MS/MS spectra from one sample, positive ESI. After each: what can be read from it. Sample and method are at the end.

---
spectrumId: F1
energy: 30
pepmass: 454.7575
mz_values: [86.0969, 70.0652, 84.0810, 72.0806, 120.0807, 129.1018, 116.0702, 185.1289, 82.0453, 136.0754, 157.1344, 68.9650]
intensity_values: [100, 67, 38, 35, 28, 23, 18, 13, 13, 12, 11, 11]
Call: Small ions: 136.0754 C8H10NO+, 120.0807 C8H10N+, 116.0702 C5H10NO2+, 86.0969 C5H12N+, 84.0810 C5H10N+, 72.0806 C4H10N+, 70.0652 C4H8N+. Possible markers: 120.0807 (phenylalanine immonium), 86.0969 (leucine or isoleucine immonium), 84.0810 (lysine or pipecolate immonium). No confident formula. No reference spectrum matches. Retention 509 s.

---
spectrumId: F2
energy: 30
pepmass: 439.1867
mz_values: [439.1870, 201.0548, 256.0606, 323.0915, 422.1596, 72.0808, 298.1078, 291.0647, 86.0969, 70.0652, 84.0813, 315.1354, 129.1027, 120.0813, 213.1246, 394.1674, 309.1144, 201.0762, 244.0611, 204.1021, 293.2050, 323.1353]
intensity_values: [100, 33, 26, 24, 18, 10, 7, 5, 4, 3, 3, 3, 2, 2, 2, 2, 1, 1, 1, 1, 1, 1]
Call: Likely formula C24H26N2O6 ([M+H]+, ion C24H27N2O6+). (p = 0.85). Retention 510 s.
Peak formulas, by exact mass: 70.0652 C4H8N+ | 72.0808 C4H10N+ | 84.0813 C5H10N+ | 86.0969 C5H12N+ | 120.0813 C8H10N+ | 129.1027 C6H13N2O+ | 201.0548 C12H9O3+ | 213.1246 C10H17N2O3+ | 256.0606 C14H10NO4+ | 291.0647 C18H11O4+ | 298.1078 C17H16NO4+ | 323.0915 C19H15O5+ | 422.1596 C24H24NO6+ | 439.1870 C24H27N2O6+ precursor

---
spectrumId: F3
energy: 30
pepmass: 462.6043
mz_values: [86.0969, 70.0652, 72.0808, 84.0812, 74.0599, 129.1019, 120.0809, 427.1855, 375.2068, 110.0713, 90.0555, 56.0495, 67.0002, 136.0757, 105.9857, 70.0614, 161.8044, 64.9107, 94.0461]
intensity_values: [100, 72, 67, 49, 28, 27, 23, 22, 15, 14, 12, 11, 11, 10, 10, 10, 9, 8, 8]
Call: Small ions: 136.0757 C8H10NO+, 129.1019 C6H13N2O+, 120.0809 C8H10N+, 110.0713 C5H8N3+, 90.0555 C3H8NO2+, 86.0969 C5H12N+, 84.0812 C5H10N+, 74.0599 C3H8NO+, 72.0808 C4H10N+, 70.0652 C4H8N+, 56.0495 C3H6N+. Possible markers: 120.0809 (phenylalanine immonium), 86.0969 (leucine or isoleucine immonium), 84.0812 (lysine or pipecolate immonium). No confident formula. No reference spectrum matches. Retention 511 s.

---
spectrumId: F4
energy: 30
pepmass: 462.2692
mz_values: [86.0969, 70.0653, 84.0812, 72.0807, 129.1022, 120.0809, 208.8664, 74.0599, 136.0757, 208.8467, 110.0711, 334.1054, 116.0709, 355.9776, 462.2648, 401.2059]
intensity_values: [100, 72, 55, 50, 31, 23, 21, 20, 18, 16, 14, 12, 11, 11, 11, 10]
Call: Small ions: 136.0757 C8H10NO+, 129.1022 C6H13N2O+, 120.0809 C8H10N+, 116.0709 C5H10NO2+, 110.0711 C5H8N3+, 86.0969 C5H12N+, 84.0812 C5H10N+, 74.0599 C3H8NO+, 72.0807 C4H10N+, 70.0653 C4H8N+. Possible markers: 136.0757 (tyrosine immonium), 120.0809 (phenylalanine immonium), 86.0969 (leucine or isoleucine immonium). No confident formula. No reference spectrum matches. Retention 511 s.

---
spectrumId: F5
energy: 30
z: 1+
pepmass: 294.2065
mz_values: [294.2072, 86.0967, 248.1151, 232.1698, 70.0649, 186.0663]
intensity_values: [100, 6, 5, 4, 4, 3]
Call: Tentative composition C17H28NO3+. (p = 0.68). Retention 515 s.
Peak formulas, by exact mass: 70.0649 C4H8N+ | 86.0967 C5H12N+ | 232.1698 C15H22NO+ | 294.2072 C17H28NO3+ precursor

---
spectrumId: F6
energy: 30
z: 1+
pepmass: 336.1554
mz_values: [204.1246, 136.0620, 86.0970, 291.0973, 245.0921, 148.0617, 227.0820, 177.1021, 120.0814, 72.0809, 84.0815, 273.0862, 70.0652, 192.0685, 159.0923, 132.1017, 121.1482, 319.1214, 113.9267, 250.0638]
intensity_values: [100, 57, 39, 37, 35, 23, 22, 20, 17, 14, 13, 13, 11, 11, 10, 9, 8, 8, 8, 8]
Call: Losses from the precursor: C2H7N to 291.0973, C3H9NO2 to 245.0921. Small ions: 159.0923 C10H11N2+, 148.0617 C6H6N5+, 136.0620 C5H6N5+, 132.1017 C6H14NO2+, 120.0814 C8H10N+, 86.0970 C5H12N+, 72.0809 C4H10N+, 70.0652 C4H8N+. Possible markers: 136.0620 (protonated adenine), 120.0814 (phenylalanine immonium), 86.0970 (leucine or isoleucine immonium). No confident formula. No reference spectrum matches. Retention 516 s.

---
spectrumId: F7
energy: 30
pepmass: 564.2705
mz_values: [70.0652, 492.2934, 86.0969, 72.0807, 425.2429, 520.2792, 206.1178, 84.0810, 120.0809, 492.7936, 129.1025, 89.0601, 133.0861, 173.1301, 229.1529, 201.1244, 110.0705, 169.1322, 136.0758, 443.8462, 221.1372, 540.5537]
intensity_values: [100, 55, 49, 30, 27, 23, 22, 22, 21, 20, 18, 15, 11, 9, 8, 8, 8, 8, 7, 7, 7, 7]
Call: Small ions: 136.0758 C8H10NO+, 133.0861 C6H13O3+, 129.1025 C6H13N2O+, 120.0809 C8H10N+, 89.0601 C4H9O2+, 86.0969 C5H12N+, 84.0810 C5H10N+, 72.0807 C4H10N+, 70.0652 C4H8N+. Possible markers: 120.0809 (phenylalanine immonium), 89.0601 (polyethylene glycol unit), 86.0969 (leucine or isoleucine immonium). No confident formula. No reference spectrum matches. Retention 517 s.

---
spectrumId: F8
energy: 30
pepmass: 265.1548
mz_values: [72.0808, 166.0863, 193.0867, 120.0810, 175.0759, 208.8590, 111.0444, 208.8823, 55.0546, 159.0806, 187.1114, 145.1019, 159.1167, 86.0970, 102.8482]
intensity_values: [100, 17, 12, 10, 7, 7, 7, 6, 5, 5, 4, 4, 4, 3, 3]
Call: [M+H]+ of C14H20N2O3; probably Valylphenylalanine, CC(C)C(N)C(=O)NC(Cc1ccccc1)C(=O)O or a near isomer. Class: Carboxylic acids and derivatives. (p = 0.83). Retention 519 s.
Peak formulas, by exact mass: 55.0546 C4H7+ | 72.0808 C4H10N+ | 111.0444 C6H7O2+ | 120.0810 C8H10N+ | 145.1019 C11H13+ | 159.0806 C11H11O+ | 159.1167 C12H15+ | 166.0863 C9H12NO2+ | 175.0759 C11H11O2+ | 187.1114 C13H15O+ | 193.0867 C11H13O3+
Ranked candidates for C14H20N2O3 [M+H]+: Valylphenylalanine, CC(C)C(N)C(=O)NC(Cc1ccccc1)C(=O)O 0.37 | not listed 0.63

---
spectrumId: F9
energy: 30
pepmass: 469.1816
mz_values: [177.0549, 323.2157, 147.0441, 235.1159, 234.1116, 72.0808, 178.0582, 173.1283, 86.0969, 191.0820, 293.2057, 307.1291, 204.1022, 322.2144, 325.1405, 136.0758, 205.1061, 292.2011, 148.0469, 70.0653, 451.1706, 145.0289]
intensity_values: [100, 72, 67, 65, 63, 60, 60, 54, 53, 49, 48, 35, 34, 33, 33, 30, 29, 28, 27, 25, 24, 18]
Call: Tentative composition C21H29N2O10+. Another ion of the same compound would help confirm this. (p = 0.77) The spectrum may be mixed. Retention 520 s.
Peak formulas, by exact mass: 70.0653 C4H8N+ | 72.0808 C4H10N+ | 86.0969 C5H12N+ | 136.0758 C8H10NO+ | 145.0289 C9H5O2+ | 147.0441 C9H7O2+ | 173.1283 C8H17N2O2+ | 177.0549 C10H9O3+ | 191.0820 C10H11N2O2+ | 204.1022 C12H14NO2+ | 307.1291 C15H19N2O5+ | 325.1405 C15H21N2O6+ | 451.1706 C21H27N2O9+

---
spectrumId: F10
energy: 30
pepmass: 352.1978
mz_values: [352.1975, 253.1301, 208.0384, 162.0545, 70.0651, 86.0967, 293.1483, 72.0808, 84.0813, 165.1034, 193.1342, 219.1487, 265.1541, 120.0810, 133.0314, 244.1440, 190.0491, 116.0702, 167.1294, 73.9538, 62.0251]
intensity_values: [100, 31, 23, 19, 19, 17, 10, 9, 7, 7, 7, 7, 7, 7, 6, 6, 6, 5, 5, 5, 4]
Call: Small ions: 167.1294 C8H15N4+, 120.0810 C8H10N+, 86.0967 C5H12N+, 84.0813 C5H10N+, 72.0808 C4H10N+, 70.0651 C4H8N+. Possible markers: 120.0810 (phenylalanine immonium), 86.0967 (leucine or isoleucine immonium), 84.0813 (lysine or pipecolate immonium). No confident formula. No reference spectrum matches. Retention 520 s.

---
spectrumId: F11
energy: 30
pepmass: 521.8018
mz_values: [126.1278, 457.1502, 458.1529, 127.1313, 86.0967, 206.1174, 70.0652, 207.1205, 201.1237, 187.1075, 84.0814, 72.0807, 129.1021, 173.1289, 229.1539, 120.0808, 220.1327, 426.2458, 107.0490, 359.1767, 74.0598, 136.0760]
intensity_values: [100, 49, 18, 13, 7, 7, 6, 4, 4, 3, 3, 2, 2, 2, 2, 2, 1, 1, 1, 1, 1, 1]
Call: Small ions: 126.1278 C8H16N+, 86.0967 C5H12N+, 70.0652 C4H8N+. No confident formula. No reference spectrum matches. The spectrum may be mixed. Retention 520 s.

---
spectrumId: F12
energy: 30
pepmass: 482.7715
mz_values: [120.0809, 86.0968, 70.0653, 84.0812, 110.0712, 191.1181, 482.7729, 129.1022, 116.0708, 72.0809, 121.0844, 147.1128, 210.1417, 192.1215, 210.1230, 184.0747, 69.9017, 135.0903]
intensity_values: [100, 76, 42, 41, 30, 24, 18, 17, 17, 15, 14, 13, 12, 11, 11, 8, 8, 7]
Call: Small ions: 147.1128 C6H15N2O2+, 129.1022 C6H13N2O+, 120.0809 C8H10N+, 116.0708 C5H10NO2+, 110.0712 C5H8N3+, 86.0968 C5H12N+, 84.0812 C5H10N+, 72.0809 C4H10N+, 70.0653 C4H8N+. Possible markers: 120.0809 (phenylalanine immonium), 110.0712 (histidine immonium), 84.0812 (lysine or pipecolate immonium). No confident formula. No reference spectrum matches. The spectrum may be mixed. Retention 521 s.

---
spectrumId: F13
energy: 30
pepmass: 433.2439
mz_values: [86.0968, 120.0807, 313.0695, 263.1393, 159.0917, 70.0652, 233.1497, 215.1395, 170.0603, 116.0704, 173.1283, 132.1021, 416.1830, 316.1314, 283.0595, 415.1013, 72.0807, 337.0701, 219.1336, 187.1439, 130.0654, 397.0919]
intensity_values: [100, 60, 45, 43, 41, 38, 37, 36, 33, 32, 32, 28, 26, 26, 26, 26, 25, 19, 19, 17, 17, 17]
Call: Small ions: 173.1283 C8H17N2O2+, 159.0917 C10H11N2+, 132.1021 C6H14NO2+, 130.0654 C9H8N+, 120.0807 C8H10N+, 116.0704 C5H10NO2+, 86.0968 C5H12N+, 72.0807 C4H10N+, 70.0652 C4H8N+. Possible markers: 159.0917 (tryptophan immonium), 130.0654 (indole methylene), 120.0807 (phenylalanine immonium). No confident formula. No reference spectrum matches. The spectrum may be mixed. Retention 522 s.

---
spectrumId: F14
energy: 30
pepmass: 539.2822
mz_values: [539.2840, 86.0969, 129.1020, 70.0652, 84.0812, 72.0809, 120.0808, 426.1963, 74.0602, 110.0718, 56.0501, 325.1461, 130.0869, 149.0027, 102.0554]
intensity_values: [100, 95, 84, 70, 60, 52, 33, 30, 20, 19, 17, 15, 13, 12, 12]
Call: Small ions: 130.0869 C6H12NO2+, 129.1020 C6H13N2O+, 120.0808 C8H10N+, 110.0718 C5H8N3+, 102.0554 C4H8NO2+, 86.0969 C5H12N+, 84.0812 C5H10N+, 74.0602 C3H8NO+, 72.0809 C4H10N+, 70.0652 C4H8N+. Possible markers: 120.0808 (phenylalanine immonium), 110.0718 (histidine immonium), 86.0969 (leucine or isoleucine immonium). No confident formula. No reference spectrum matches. Retention 522 s.

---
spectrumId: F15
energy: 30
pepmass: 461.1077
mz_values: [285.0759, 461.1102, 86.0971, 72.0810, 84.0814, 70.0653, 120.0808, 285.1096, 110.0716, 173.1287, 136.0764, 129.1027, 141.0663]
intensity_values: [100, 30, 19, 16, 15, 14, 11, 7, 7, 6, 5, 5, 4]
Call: Losses from the precursor: C6H8O6 to 285.0759. Small ions: 173.1287 C8H17N2O2+, 120.0808 C8H10N+, 110.0716 C5H8N3+, 84.0814 C5H10N+, 72.0810 C4H10N+, 70.0653 C4H8N+. Possible markers: 84.0814 (lysine or pipecolate immonium). No confident formula. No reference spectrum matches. Retention 527 s.

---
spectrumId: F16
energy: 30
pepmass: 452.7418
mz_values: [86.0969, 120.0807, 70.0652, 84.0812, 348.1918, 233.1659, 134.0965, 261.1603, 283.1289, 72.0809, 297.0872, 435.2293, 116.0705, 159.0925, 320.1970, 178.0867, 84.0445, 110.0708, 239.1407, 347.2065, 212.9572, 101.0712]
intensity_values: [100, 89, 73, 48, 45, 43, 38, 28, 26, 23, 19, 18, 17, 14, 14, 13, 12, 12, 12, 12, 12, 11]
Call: Small ions: 134.0965 C9H12N+, 120.0807 C8H10N+, 116.0705 C5H10NO2+, 101.0712 C4H9N2O+, 86.0969 C5H12N+, 84.0812 C5H10N+, 84.0445 C4H6NO+, 72.0809 C4H10N+, 70.0652 C4H8N+. Possible markers: 120.0807 (phenylalanine immonium), 86.0969 (leucine or isoleucine immonium), 84.0812 (lysine or pipecolate immonium). No confident formula. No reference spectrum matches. The spectrum may be mixed. Retention 528 s.

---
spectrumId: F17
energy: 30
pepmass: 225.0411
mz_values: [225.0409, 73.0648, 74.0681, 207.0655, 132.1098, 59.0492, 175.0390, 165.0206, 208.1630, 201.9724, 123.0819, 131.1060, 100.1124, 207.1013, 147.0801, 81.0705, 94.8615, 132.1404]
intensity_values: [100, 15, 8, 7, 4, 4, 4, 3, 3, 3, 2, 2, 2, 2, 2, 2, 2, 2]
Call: Ion formula C10H10NO3S+; adduct and structure open. The selected precursor is its M+1 isotope peak. Retention 529 s.

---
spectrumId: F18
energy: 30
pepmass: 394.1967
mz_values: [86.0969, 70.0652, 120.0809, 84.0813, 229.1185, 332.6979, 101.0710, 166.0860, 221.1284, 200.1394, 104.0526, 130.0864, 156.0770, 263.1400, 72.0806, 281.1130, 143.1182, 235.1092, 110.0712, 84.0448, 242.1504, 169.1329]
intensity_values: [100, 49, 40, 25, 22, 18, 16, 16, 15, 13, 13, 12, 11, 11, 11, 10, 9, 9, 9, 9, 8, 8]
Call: Tentatively Asp-Leu-Phe, CC(C)CC(NC(=O)C(N)CC(=O)O)C(=O)NC(Cc1ccccc1)C(=O)O or a related isomer (C19H27N3O6, [M+H]+). (p = 0.52) The spectrum may be mixed. Retention 530 s.
Peak formulas, by exact mass: 70.0652 C4H8N+ | 72.0806 C4H10N+ | 84.0448 C4H6NO+ | 84.0813 C5H10N+ | 86.0969 C5H12N+ | 101.0710 C4H9N2O+ | 110.0712 C5H8N3+ | 120.0809 C8H10N+ | 130.0864 C6H12NO2+ | 143.1182 C7H15N2O+ | 156.0770 C6H10N3O2+ | 166.0860 C9H12NO2+ | 169.1329 C9H17N2O+ | 200.1394 C9H18N3O2+ | 221.1284 C12H17N2O2+ | 229.1185 C10H17N2O4+ | 242.1504 C11H20N3O3+ | 263.1400 C14H19N2O3+ | 281.1130 C13H17N2O5+

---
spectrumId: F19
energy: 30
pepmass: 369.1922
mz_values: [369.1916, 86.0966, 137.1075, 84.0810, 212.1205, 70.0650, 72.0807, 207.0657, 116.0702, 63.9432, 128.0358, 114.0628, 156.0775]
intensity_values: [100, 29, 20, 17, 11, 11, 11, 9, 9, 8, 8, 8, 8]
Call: Tentative composition C20H25N4O3+. A better scan would help confirm this. (p = 0.84). Retention 530 s.
Peak formulas, by exact mass: 70.0650 C4H8N+ | 72.0807 C4H10N+ | 84.0810 C5H10N+ | 86.0966 C5H12N+ | 116.0702 C5H10NO2+ | 137.1075 C8H13N2+ | 156.0775 C6H10N3O2+ | 212.1205 C15H16O+• | 369.1916 C20H25N4O3+ precursor

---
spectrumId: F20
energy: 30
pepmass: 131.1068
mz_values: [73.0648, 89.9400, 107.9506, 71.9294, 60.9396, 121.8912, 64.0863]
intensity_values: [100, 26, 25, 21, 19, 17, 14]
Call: Tentative composition C7H15O2+. Retention 531 s.

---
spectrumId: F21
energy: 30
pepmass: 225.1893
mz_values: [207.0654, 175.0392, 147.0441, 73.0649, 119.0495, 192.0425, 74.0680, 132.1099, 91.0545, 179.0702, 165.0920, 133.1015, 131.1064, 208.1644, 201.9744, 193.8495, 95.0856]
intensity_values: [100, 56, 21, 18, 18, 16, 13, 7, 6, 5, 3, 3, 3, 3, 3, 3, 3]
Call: Ion formula C10H26NO4+; adduct and structure open. The selected precursor is its M+1 isotope peak. Retention 532 s.

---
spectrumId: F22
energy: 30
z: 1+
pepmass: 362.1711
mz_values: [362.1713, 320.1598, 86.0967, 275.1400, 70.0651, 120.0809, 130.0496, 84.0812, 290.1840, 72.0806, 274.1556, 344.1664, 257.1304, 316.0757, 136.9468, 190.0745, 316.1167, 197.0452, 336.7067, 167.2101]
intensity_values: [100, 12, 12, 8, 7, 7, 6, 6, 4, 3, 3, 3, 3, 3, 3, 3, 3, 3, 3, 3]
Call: Likely formula C18H23N3O5 ([M+H]+, ion C18H24N3O5+). A better scan would help confirm this. (p = 0.74). Retention 534 s.
Peak formulas, by exact mass: 70.0651 C4H8N+ | 72.0806 C4H10N+ | 84.0812 C5H10N+ | 86.0967 C5H12N+ | 120.0809 C8H10N+ | 130.0496 C5H8NO3+ | 190.0745 C10H10N2O2+• | 197.0452 C9H9O5+ | 274.1556 C15H20N3O2+ | 275.1400 C15H19N2O3+ | 320.1598 C16H22N3O4+ | 362.1713 C18H24N3O5+ precursor

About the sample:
Acquired on: Thermo Q Exactive Orbitrap
Study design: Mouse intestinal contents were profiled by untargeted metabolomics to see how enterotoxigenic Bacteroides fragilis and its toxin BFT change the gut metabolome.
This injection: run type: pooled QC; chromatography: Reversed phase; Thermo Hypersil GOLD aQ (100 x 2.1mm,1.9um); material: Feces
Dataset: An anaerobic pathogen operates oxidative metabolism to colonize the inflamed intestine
